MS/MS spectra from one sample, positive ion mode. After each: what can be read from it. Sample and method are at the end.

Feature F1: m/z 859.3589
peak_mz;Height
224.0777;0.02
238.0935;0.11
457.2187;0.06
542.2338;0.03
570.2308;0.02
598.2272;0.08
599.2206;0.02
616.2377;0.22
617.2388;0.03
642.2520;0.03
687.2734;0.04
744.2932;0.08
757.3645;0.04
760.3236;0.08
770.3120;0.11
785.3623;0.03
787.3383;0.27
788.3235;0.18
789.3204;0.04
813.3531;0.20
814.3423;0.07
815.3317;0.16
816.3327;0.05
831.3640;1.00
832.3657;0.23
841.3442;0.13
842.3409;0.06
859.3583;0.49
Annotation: Losses from the precursor: CO to 831.3640, CH2O2 to 813.3531. Retention time: 39 s.

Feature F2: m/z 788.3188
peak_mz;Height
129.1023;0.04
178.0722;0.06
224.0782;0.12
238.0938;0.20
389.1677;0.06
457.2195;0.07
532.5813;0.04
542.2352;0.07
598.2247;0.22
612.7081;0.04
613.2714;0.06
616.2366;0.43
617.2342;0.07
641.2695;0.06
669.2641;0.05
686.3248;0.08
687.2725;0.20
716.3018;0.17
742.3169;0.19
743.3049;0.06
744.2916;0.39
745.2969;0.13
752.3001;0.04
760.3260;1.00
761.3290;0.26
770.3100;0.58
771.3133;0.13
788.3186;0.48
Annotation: Losses from the precursor: H2O to 770.3100, CO to 760.3260. Retention time: 40 s.

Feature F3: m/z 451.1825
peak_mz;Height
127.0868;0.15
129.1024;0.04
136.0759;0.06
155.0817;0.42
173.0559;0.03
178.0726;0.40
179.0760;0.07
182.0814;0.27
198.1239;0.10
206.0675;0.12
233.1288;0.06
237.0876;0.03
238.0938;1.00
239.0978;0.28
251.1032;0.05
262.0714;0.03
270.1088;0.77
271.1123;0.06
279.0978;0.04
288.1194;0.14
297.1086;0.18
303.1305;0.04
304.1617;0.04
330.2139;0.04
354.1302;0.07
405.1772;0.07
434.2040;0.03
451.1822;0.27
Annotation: Likely formula C20H26N4O8 ([M+H]+, ion C20H27N4O8+). Likely class: Polypeptides. (p = 0.99). Retention time: 40 s.
Possible structures for C20H26N4O8 [M+H]+ (probability): O=C(O)CC(NC(=O)CNC(=O)C1CCCN1)C(=O)NC(Cc1ccc(O)cc1)C(=O)O (in silico) (0.10) | not listed (0.90)
Assigned peaks: 127.0868: C6H11N2O+ | 129.1024: C6H13N2O+ | 136.0759: C8H10NO+ | 155.0817: C7H11N2O2+ | 182.0814: C9H12NO3+ | 198.1239: C9H16N3O2+ | 233.1288: C13H17N2O2+ | 251.1032: C12H15N2O4+ | 270.1088: C11H16N3O5+ (C9H11NO3 lost) | 279.0978: C13H15N2O5+ (C7H12N2O3 lost) | 288.1194: C11H18N3O6+ (C9H9NO2 lost) | 297.1086: C13H17N2O6+ (C7H10N2O2 lost) | 354.1302: C15H20N3O7+ (C5H7NO lost) | 405.1772: C19H25N4O6+ (CH2O2 lost) | 451.1822: precursor

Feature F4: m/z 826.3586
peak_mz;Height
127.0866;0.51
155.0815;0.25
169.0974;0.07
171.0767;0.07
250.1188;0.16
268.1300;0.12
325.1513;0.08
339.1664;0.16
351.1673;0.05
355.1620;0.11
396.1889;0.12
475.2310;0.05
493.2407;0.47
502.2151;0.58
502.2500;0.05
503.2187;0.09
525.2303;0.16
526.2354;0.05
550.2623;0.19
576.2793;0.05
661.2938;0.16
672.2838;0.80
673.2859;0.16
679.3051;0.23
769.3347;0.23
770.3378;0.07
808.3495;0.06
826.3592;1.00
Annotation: Low-mass fragments fit 171.0767 C7H11N2O3+, 169.0974 C8H13N2O2+, 155.0815 C7H11N2O2+, 127.0866 C6H11N2O+. Retention time: 44 s.

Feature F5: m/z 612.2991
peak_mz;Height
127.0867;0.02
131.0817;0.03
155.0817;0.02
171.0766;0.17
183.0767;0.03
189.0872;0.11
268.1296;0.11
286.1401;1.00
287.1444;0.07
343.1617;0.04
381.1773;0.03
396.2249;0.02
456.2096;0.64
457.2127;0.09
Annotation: Low-mass fragments fit 171.0766 C7H11N2O3+. Ranked ion formulas (unconfirmed): C26H42N7O10+, score 0.10. Retention time: 45 s.

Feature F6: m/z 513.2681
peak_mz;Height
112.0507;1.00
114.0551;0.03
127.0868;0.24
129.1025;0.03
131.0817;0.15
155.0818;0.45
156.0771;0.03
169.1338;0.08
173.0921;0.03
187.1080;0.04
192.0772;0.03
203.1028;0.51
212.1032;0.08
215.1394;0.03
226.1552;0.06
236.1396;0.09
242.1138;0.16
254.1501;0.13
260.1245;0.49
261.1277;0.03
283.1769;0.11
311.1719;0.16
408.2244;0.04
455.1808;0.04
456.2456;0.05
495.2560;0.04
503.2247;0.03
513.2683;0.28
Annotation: Tentatively CC(C)C(NC(=O)C1CCCN1C(=O)CN)C(=O)NCC(=O)N1CCCC1C(=O)NC(CO)C(=O)O or a related isomer (C22H36N6O8, [M+H]+). Likely class: Polypeptides. (p = 0.53). Retention time: 46 s.
Possible structures for C22H36N6O8 [M+H]+ (probability): CC(C)C(NC(=O)C1CCCN1C(=O)CN)C(=O)NCC(=O)N1CCCC1C(=O)NC(CO)C(=O)O (0.53) | not listed (0.47)
Assigned peaks: 112.0507: C4H6N3O+ | 127.0868: C6H11N2O+ | 131.0817: C5H11N2O2+ | 155.0818: C7H11N2O2+ | 169.1338: C9H17N2O+ | 203.1028: C8H15N2O4+ | 212.1032: C9H14N3O3+ | 226.1552: C11H20N3O2+ | 236.1396: C12H18N3O2+ | 242.1138: C10H16N3O4+ | 254.1501: C12H20N3O3+ | 260.1245: C10H18N3O5+ | 283.1769: C13H23N4O3+ | 311.1719: C14H23N4O4+ | 456.2456: C20H34N5O7+ (C2H3NO lost) | 495.2560: C22H35N6O7+ (H2O lost) | 513.2683: precursor

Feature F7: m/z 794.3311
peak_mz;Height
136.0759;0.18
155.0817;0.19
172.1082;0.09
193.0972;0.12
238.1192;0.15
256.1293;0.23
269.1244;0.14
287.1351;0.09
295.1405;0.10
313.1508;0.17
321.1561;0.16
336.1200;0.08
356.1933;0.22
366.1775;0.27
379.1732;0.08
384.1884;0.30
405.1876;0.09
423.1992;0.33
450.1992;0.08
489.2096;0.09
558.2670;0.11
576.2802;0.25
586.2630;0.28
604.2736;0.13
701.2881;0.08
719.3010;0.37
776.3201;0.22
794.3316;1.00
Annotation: Ion formula probably C33H48N9O14+. (p = 0.52). Retention time: 50 s.
Assigned peaks: 136.0759: C8H10NO+ | 155.0817: C7H11N2O2+ | 172.1082: C7H14N3O2+ | 193.0972: C10H13N2O2+ | 238.1192: C11H16N3O3+ | 256.1293: C11H18N3O4+ | 295.1405: C13H19N4O4+ | 321.1561: C15H21N4O4+ | 379.1732: C16H23N6O5+ | 701.2881: C31H41N8O11+ (C2H7NO3 lost) | 719.3010: C31H43N8O12+ (C2H5NO2 lost) | 776.3201: C33H46N9O13+ (H2O lost) | 794.3316: precursor

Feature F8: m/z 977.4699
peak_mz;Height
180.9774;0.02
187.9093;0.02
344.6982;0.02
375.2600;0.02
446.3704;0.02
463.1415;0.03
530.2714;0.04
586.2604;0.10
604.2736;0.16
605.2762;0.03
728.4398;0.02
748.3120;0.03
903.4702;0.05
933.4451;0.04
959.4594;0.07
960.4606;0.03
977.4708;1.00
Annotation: Losses from the precursor: H2O to 959.4594, C2H2O3 to 903.4702. Retention time: 58 s.

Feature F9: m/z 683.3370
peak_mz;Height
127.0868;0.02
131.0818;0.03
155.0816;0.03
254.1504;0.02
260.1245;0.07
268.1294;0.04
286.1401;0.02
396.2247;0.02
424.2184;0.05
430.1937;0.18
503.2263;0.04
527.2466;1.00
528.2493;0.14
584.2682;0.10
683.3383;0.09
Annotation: Ion formula probably C29H47N8O11+. (p = 0.59). Retention time: 59 s.
Assigned peaks: 260.1245: C10H18N3O5+ | 268.1294: C12H18N3O4+ | 430.1937: C17H28N5O8+ | 503.2263: C23H31N6O7+ (C6H16N2O4 lost) | 527.2466: C22H35N6O9+ (C7H12N2O2 lost) | 584.2682: C24H38N7O10+ (C5H9NO lost) | 683.3383: precursor

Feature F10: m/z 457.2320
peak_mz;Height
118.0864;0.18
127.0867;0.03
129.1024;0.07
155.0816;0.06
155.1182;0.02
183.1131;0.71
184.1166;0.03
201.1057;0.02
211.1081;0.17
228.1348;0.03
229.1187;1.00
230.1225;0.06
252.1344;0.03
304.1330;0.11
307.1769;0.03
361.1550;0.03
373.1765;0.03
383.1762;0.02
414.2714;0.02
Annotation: Ion formula probably C20H33N4O8+. Likely class: Carboxylic acids and derivatives. (p = 0.79). Retention time: 62 s.
Assigned peaks: 118.0864: C5H12NO2+ | 129.1024: C6H13N2O+ | 155.0816: C7H11N2O2+ | 183.1131: C9H15N2O2+ | 211.1081: C10H15N2O3+ | 229.1187: C10H17N2O4+

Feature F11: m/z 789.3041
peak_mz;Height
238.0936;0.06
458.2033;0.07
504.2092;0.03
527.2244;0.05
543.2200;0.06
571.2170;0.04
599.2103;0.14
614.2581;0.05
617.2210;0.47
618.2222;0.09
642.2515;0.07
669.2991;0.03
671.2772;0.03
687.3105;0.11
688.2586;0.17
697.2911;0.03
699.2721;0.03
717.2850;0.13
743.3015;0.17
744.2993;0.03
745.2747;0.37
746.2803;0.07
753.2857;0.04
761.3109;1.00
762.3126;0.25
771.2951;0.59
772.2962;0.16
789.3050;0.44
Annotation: Losses from the precursor: H2O to 771.2951, CO to 761.3109. Retention time: 65 s.

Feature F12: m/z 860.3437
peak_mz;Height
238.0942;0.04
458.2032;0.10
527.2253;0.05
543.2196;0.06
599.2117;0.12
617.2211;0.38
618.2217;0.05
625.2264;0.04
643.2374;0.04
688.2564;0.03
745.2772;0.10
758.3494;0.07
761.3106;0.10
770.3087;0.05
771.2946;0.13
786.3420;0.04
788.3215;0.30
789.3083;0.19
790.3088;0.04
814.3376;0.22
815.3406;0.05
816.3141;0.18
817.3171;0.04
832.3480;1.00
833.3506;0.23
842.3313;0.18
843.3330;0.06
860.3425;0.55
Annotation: Losses from the precursor: CO to 832.3480, CH2O2 to 814.3376. Retention time: 67 s.

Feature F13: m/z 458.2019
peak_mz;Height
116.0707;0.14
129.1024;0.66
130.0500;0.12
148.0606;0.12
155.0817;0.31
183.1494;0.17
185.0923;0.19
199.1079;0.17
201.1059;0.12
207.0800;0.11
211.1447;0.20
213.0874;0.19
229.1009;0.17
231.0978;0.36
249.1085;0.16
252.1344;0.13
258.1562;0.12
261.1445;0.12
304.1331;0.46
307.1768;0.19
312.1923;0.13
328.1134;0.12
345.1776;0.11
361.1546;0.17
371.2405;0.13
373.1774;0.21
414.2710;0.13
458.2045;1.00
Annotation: Low-mass fragments fit 155.0817 C7H11N2O2+, 148.0606 C5H10NO4+, 130.0500 C5H8NO3+, 129.1024 C6H13N2O+, 116.0707 C5H10NO2+. Retention time: 70 s.

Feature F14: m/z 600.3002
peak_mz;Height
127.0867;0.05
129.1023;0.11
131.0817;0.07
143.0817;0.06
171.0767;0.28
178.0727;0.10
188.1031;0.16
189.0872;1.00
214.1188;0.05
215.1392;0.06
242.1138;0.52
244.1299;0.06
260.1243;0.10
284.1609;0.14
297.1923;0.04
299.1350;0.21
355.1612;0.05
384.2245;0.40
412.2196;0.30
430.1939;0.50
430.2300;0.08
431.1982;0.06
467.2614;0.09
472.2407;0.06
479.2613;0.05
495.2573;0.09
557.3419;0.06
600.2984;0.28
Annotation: Low-mass fragments fit 171.0767 C7H11N2O3+, 143.0817 C6H11N2O2+, 131.0817 C5H11N2O2+, 129.1023 C6H13N2O+. Retention time: 88 s.

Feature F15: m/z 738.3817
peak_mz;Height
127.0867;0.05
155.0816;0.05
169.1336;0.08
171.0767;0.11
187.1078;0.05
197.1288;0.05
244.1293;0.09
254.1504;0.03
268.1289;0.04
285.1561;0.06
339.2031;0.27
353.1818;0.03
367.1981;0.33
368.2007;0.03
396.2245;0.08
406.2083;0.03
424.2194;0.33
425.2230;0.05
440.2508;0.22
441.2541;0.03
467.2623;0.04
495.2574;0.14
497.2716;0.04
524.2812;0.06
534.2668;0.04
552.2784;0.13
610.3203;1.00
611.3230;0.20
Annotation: Ion formula probably C32H52N9O11+. This ion alone may not settle the call. (p = 0.57). Retention time: 101 s.
Assigned peaks: 127.0867: C6H11N2O+ | 155.0816: C7H11N2O2+ | 169.1336: C9H17N2O+ | 171.0767: C7H11N2O3+ | 187.1078: C8H15N2O3+ | 197.1288: C10H17N2O2+ | 244.1293: C10H18N3O4+ | 285.1561: C12H21N4O4+ | 552.2784: C24H38N7O8+ (C8H14N2O3 lost) | 610.3203: C27H44N7O9+ (C5H8N2O2 lost)

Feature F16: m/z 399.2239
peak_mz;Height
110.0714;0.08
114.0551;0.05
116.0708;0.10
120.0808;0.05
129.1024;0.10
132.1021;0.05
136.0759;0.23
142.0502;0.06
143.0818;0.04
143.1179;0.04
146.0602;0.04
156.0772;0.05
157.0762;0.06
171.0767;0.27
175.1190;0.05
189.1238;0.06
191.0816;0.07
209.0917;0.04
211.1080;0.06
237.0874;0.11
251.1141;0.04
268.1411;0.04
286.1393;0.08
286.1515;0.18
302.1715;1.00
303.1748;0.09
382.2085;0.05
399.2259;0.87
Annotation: Low-mass fragments fit 171.0767 C7H11N2O3+, 157.0762 C10H9N2+, 156.0772 C6H10N3O2+, 142.0502 C6H8NO3+, 136.0759 C8H10NO+, 129.1024 C6H13N2O+, 116.0708 C5H10NO2+, 114.0551 C5H8NO2+, 110.0714 C5H8N3+. Often a marker: 136.0759 (tyrosine immonium); isomers are possible. Ranked ion formulas (unconfirmed): C18H31N4O6+, score 0.25. Retention time: 102 s.

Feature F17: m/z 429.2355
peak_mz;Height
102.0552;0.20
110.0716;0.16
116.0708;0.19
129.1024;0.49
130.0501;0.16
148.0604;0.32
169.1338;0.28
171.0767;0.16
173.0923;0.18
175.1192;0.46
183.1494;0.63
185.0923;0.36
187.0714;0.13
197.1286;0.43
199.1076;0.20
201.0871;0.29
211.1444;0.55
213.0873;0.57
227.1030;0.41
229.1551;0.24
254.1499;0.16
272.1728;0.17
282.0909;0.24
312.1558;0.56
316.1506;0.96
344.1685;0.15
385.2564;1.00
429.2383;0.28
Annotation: Low-mass fragments fit 173.0923 C7H13N2O3+, 171.0767 C7H11N2O3+, 169.1338 C9H17N2O+, 130.0501 C5H8NO3+, 129.1024 C6H13N2O+, 116.0708 C5H10NO2+, 110.0716 C5H8N3+, 102.0552 C4H8NO2+. Often a marker: 110.0716 (histidine immonium); isomers are possible. Retention time: 103 s.

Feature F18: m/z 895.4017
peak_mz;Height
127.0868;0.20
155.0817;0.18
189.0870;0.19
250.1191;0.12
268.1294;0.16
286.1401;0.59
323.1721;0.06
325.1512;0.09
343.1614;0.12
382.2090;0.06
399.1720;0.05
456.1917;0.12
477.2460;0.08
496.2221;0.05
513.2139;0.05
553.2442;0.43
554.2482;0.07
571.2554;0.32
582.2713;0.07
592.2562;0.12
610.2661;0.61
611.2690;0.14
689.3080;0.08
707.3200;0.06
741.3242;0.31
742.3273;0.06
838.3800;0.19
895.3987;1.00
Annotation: Tentatively CSCCC(NC(=O)C1CCCN1C(=O)CNC(=O)C1CC(O)CN1C(=O)C1CCCN1C(=O)CN)C(=O)NCC(=O)N1CCCC1C(=O)N1CC(O)CC1C(=O)NCC(=O)O or a related isomer (C38H58N10O13S, [M+H]+). (p = 0.51). Retention time: 106 s.
Possible structures for C38H58N10O13S [M+H]+ (probability): CSCCC(NC(=O)C1CCCN1C(=O)CNC(=O)C1CC(O)CN1C(=O)C1CCCN1C(=O)CN)C(=O)NCC(=O)N1CCCC1C(=O)N1CC(O)CC1C(=O)NCC(=O)O (0.27) | CSCCC(NC(=O)CNC(=O)C1CCCN1C(=O)C1CC(O)CN1C(=O)CN)C(=O)N1CCCC1C(=O)NCC(=O)N1CC(O)CC1C(=O)N1CCCC1C(=O)NCC(=O)O (0.03) | not listed (0.70)
Assigned peaks: 127.0868: C6H11N2O+ | 155.0817: C7H11N2O2+ | 189.0870: C7H13N2O4+ | 741.3242: C31H49N8O11S+ (C7H10N2O2 lost) | 838.3800: C36H56N9O12S+ (C2H3NO lost) | 895.3987: precursor

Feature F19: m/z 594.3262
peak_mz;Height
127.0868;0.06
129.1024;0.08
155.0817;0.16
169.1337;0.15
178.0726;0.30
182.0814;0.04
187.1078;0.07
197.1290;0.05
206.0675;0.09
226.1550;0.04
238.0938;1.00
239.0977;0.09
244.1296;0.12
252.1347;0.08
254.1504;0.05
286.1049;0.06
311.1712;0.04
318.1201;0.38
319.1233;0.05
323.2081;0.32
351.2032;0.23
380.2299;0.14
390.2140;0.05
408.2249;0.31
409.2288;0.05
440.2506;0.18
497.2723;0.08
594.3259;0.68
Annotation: Likely formula C27H43N7O8 ([M+H]+, ion C27H44N7O8+). This scan alone may not settle the call. (p = 0.82). Retention time: 109 s.
Assigned peaks: 127.0868: C6H11N2O+ | 129.1024: C6H13N2O+ | 155.0817: C7H11N2O2+ | 169.1337: C9H17N2O+ | 178.0726: C7H8N5O+ | 182.0814: C9H12NO3+ | 187.1078: C8H15N2O3+ | 197.1290: C10H17N2O2+ | 206.0675: C8H8N5O2+ | 226.1550: C11H20N3O2+ | 238.0938: C9H12N5O3+ | 244.1296: C10H18N3O4+ | 252.1347: C12H18N3O3+ | 254.1504: C12H20N3O3+ | 286.1049: C12H12N7O2+ | 318.1201: C14H16N5O4+ | 323.2081: C16H27N4O3+ | 351.2032: C17H27N4O4+ | 380.2299: C18H30N5O4+ | 408.2249: C19H30N5O5+ (C8H14N2O3 lost) | 440.2506: C20H34N5O6+ (C7H10N2O2 lost) | 497.2723: C22H37N6O7+ (C5H7NO lost) | 594.3259: precursor

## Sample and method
Organism or sample type: Pseudomonas sp. GM24
Mass spectrometer: Q Exactive
Run details: extract: methanol-water (1:1); medium: R2A; material: culture supernatant; method: C18 reverse phase, positive mode, Q Exactive; strain: Pseudomonas sp. GM24
Title: Populus trees 153 microbial isolates
Repository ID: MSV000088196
